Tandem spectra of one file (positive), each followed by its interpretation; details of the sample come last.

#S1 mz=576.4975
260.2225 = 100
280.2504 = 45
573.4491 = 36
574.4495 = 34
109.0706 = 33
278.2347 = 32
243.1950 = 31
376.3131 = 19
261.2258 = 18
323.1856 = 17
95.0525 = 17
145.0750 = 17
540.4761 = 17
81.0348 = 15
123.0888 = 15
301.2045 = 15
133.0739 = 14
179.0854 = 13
Precursor loses 2 H2O to 540.4761. RT = 9.8 min

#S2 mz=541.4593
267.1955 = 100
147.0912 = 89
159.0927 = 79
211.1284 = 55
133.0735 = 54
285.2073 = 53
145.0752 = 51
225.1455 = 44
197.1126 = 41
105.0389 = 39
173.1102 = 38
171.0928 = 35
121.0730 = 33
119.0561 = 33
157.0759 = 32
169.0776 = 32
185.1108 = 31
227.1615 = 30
By mass alone: 157.0759 C10H9N2+. RT = 9.9 min

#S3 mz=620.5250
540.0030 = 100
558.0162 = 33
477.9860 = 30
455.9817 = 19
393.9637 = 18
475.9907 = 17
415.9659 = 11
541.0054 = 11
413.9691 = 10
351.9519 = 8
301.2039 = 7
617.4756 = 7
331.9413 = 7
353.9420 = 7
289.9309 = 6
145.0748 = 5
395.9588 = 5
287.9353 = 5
Reads as inorganic or metal-containing ion. Confidence 0.80. RT = 10.0 min

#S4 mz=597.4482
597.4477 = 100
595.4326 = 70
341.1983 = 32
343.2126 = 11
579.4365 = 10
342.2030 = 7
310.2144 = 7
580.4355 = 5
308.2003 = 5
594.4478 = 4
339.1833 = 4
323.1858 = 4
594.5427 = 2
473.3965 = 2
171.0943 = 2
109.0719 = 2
Precursor loses H2O to 579.4365. Candidate ion formulas, none certain: C33H61N2O7+, score 0.92. If right, neutral C33H60N2O7, [M+H]+. Under C33H61N2O7+: fragments: 579.4365 C33H59N2O6+, 343.2126 C18H31O6+, 323.1858 C18H27O5+, 308.2003 C21H26NO+. RT = 10.0 min

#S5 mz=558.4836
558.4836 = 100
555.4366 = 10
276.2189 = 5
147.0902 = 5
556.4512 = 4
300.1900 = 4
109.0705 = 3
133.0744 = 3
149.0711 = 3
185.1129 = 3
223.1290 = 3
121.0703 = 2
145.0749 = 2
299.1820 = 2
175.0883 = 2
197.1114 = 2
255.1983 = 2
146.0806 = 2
No annotation. RT = 10.2 min

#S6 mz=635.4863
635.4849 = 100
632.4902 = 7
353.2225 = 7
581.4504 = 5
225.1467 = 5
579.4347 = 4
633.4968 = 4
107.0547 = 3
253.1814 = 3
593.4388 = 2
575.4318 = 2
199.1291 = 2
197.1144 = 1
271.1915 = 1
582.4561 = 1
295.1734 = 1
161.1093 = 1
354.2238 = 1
Precursor loses C3H6 to 593.4388. RT = 10.4 min

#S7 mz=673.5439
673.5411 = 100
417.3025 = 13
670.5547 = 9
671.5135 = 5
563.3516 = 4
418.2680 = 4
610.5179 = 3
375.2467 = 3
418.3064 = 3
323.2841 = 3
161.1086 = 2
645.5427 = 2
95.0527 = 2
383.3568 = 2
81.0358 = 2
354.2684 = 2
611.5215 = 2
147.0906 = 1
No confident match or formula. RT = 10.5 min

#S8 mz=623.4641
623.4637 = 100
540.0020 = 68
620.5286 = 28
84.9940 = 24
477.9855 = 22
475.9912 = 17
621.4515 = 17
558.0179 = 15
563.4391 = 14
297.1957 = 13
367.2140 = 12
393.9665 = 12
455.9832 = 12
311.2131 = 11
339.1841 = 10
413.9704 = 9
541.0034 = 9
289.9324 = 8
No confident match or formula. RT = 10.5 min

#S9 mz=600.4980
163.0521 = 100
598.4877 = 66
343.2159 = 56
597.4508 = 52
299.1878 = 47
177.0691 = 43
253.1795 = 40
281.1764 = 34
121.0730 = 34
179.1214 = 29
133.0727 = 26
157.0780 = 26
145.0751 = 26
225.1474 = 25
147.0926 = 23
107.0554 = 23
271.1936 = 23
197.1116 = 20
No confident match or formula. RT = 10.5 min

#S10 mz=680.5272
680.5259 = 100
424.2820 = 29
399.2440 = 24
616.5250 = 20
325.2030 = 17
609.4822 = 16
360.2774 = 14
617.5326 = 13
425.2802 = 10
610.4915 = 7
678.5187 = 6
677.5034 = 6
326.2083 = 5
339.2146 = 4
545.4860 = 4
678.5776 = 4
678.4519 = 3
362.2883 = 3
Unassigned. RT = 10.6 min

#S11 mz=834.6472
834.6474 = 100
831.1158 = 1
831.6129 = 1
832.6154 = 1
Tentative composition C47H89NNaO9+. Another ion of the same compound would help confirm this. RT = 11.2 min

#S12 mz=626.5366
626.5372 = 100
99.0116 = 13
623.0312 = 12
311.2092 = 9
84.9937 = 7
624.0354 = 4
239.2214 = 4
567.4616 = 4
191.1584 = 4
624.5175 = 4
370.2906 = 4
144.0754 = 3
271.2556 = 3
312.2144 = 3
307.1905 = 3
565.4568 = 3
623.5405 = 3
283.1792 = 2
Precursor loses C3H9N to 567.4616. RT = 11.3 min

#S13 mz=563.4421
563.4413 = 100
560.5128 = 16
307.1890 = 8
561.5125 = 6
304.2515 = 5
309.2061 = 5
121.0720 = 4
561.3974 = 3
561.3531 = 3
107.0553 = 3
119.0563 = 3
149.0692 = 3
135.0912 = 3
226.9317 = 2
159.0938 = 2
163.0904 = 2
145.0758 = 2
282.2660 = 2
By mass alone: 145.0758 C9H9N2+, 135.0912 C8H11N2+. RT = 11.6 min

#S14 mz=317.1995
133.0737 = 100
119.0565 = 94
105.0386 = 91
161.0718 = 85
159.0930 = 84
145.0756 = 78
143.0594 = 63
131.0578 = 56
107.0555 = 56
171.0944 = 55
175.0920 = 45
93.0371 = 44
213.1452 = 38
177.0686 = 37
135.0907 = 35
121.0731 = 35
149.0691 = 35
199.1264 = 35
By mass alone: 145.0756 C9H9N2+. RT = 12.5 min

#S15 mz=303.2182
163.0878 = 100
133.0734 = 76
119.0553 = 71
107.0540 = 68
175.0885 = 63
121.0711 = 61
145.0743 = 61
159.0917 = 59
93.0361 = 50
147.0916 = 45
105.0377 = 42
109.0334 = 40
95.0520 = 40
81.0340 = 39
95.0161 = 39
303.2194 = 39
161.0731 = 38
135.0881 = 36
By mass alone: 81.0340 C5H5O+. RT = 12.5 min

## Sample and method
Sample origin: Lobophytum sp.
Instrument: maXis
Material: soft coral extract
Dataset: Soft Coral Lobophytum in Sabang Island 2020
Tags: Soft Coral, Diterpene, Cembranoids
